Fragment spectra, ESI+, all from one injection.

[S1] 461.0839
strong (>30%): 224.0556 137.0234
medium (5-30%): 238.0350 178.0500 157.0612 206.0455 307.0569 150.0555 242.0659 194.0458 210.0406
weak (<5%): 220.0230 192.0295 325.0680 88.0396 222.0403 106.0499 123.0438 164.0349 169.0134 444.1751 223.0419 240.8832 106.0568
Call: Formula candidates: C21H21N2O6S2+ (score 0.52, explains 100%). The first would be C21H20N2O6S2 as [M+H]+. Assuming C21H21N2O6S2+: fragments: 307.0569 C14H15N2O2S2+, 242.0659 C10H12NO6+, 206.0455 C10H8NO4+, 194.0458 C9H8NO4+, 192.0295 C9H6NO4+, 178.0500 C9H8NO3+, 157.0612 C6H9N2O3+, 150.0555 C8H8NO2+, 137.0234 C7H5O3+. RT = 6.1 min

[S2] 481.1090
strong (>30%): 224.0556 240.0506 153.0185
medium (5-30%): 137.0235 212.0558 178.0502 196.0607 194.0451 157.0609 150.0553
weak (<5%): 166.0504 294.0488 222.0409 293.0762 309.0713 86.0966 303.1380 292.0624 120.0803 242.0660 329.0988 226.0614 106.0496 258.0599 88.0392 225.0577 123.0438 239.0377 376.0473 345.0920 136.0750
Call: Formula candidates: C20H21N2O12+ (score 0.72, explains 95%); C14H22N6O11P+ (score 0.19, explains 98%). The first would be C20H20N2O12 as [M+H]+. Assuming C20H21N2O12+: fragments: 240.0506 C10H10NO6+, 224.0556 C10H10NO5+, 212.0558 C9H10NO5+, 196.0607 C9H10NO4+, 194.0451 C9H8NO4+, 178.0502 C9H8NO3+, 166.0504 C8H8NO3+, 157.0609 C6H9N2O3+, 153.0185 C7H5O4+, 150.0553 C8H8NO2+, 137.0235 C7H5O3+. RT = 5.2 min

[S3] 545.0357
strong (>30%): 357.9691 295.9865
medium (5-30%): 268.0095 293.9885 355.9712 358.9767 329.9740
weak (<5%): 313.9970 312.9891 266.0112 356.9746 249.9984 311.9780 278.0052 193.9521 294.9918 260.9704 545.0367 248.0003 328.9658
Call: Reads as inorganic or metal-containing ion. RT = 5.5 min

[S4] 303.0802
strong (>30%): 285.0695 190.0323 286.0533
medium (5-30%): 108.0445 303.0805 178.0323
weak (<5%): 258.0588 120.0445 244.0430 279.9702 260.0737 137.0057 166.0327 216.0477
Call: Ion C15H15N2O3S+, likely [M+H]+ of C15H14N2O3S; structure open. RT = 6.7 min.
Fragment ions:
303.0805: precursor
286.0533: C15H12NO3S+
285.0695: C15H13N2O2S+
190.0323: C10H8NOS+
178.0323: C9H8NOS+
108.0445: C6H6NO+

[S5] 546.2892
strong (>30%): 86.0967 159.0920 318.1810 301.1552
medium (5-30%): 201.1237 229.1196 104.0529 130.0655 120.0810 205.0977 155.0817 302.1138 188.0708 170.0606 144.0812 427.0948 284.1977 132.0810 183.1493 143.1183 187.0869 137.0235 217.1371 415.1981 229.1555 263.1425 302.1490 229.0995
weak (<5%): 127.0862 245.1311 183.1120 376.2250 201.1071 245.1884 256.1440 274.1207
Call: Fragments with one fitting formula: 159.0920 C10H11N2+, 155.0817 C7H11N2O2+, 144.0812 C10H10N+, 143.1183 C7H15N2O+, 132.0810 C9H10N+, 130.0655 C9H8N+, 120.0810 C8H10N+, 86.0967 C5H12N+. Possible markers: 159.0920 (tryptophan immonium), 86.0967 (leucine or isoleucine immonium). RT = 5.3 min

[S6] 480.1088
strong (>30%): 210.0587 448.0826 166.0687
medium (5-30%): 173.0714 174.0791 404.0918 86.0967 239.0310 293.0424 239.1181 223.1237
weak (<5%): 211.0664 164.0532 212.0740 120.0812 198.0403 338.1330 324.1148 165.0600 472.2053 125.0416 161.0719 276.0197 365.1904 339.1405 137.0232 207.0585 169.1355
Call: Mass differences fit CH4O to 448.0826. Fragments with one fitting formula: 86.0967 C5H12N+. RT = 5.5 min

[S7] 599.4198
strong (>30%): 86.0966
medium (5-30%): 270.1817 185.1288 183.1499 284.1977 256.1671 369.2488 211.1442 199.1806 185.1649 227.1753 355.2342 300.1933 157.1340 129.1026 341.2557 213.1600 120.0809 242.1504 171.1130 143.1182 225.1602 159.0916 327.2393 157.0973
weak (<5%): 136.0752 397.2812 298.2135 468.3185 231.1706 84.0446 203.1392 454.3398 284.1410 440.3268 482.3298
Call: Fragments with one fitting formula: 171.1130 C8H15N2O2+, 159.0916 C10H11N2+, 157.1340 C8H17N2O+, 157.0973 C7H13N2O2+, 143.1182 C7H15N2O+, 129.1026 C6H13N2O+, 120.0809 C8H10N+, 86.0966 C5H12N+. Possible markers: 86.0966 (leucine or isoleucine immonium). RT = 5.2 min

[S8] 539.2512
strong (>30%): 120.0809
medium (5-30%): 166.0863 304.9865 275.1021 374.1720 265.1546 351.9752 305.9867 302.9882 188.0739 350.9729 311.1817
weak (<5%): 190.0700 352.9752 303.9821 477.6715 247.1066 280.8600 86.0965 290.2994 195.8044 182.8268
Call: Tentative composition C28H35N4O7+. RT = 6.7 min.
Fragment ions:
374.1720: C19H24N3O5+
311.1817: C12H27N2O7+
275.1021: C14H15N2O4+
265.1546: C14H21N2O3+
166.0863: C9H12NO2+
120.0809: C8H10N+

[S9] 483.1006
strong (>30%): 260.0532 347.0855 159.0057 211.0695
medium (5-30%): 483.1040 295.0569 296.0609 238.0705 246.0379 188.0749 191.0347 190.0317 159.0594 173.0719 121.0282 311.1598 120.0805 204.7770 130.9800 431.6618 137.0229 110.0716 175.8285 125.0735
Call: Ion C21H20N2NaO10+, likely [M+Na]+ of C21H20N2O10; structure open. Another ion of the same compound would help confirm this. RT = 6.7 min.
Fragment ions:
483.1040: precursor
347.0855: C14H16N2NaO7+
296.0609: C9H14NO10+
260.0532: C11H11NNaO5+
246.0379: C10H9NNaO5+
238.0705: C11H12NO5+
211.0695: C7H12N2NaO4+
191.0347: C10H7O4+
190.0317: C4H9NNaO6+
173.0719: C10H9N2O+
159.0057: C7H4NaO3+
137.0229: C7H5O3+
121.0282: C7H5O2+
120.0805: C8H10N+

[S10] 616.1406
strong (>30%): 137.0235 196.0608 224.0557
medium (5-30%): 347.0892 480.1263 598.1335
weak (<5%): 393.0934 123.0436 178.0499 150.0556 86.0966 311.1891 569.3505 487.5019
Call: Formula candidates: C25H28F2N3O11S+ (score 0.33, explains 94%); C24H27FN3O15+ (score 0.33, explains 94%); C33H24F2NO9+ (score 0.33, explains 90%). RT = 6.2 min

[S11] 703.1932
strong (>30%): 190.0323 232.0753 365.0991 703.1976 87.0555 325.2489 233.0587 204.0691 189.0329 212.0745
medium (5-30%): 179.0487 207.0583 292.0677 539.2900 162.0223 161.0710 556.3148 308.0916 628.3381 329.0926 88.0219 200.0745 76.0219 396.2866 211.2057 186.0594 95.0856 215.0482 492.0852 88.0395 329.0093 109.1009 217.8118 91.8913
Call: Fragments with one fitting formula: 109.1009 C8H13+, 95.0856 C7H11+, 88.0395 C3H6NO2+, 87.0555 C3H7N2O+. RT = 7.0 min

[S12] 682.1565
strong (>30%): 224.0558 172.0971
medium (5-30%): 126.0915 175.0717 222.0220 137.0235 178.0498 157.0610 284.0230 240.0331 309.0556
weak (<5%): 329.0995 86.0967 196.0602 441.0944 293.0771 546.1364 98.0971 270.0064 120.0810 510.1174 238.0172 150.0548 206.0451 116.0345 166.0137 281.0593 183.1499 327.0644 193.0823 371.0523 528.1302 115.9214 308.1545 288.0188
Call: Fragments with one fitting formula: 172.0971 C8H14NO3+, 157.0610 C6H9N2O3+, 126.0915 C7H12NO+. RT = 5.8 min

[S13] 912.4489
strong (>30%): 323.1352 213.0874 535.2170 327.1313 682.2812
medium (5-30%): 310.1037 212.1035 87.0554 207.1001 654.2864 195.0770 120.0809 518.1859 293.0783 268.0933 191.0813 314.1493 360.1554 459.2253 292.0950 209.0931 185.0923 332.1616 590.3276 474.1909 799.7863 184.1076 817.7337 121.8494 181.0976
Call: Fragments with one fitting formula: 120.0809 C8H10N+, 87.0554 C3H7N2O+. Possible markers: 120.0809 (phenylalanine immonium). RT = 5.7 min

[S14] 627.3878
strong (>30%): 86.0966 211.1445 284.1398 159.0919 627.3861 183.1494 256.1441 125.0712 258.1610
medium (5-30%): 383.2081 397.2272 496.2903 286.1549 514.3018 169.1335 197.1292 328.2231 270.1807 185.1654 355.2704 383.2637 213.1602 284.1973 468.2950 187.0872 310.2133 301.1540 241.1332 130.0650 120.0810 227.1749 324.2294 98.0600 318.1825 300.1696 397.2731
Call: Fragments with one fitting formula: 169.1335 C9H17N2O+, 159.0919 C10H11N2+, 130.0650 C9H8N+, 125.0712 C6H9N2O+, 120.0810 C8H10N+, 98.0600 C5H8NO+, 86.0966 C5H12N+. Possible markers: 159.0919 (tryptophan immonium), 86.0966 (leucine or isoleucine immonium). RT = 5.5 min

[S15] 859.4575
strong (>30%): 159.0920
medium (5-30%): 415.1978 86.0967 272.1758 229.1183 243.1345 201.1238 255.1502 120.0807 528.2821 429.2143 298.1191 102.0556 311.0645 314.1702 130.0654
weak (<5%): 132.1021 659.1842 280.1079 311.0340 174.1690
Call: Fragments with one fitting formula: 159.0920 C10H11N2+, 130.0654 C9H8N+, 120.0807 C8H10N+, 102.0556 C4H8NO2+, 86.0967 C5H12N+. Possible markers: 159.0920 (tryptophan immonium), 86.0967 (leucine or isoleucine immonium). RT = 5.4 min

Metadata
Organism or sample type: Escherichia coli
MS platform: Q Exactive
Study design: Benchmarking of a chelomics approach (post-column metal infusion to detect metal-binding compounds) against native metabolomics. Tested on E. coli Nissle culture extracts with domoic acid and on purified siderophore and domoic acid standards.
Strain: Nissle
Treatment: domoic acid
Method: chelomics with zinc
Material: culture extract
Study: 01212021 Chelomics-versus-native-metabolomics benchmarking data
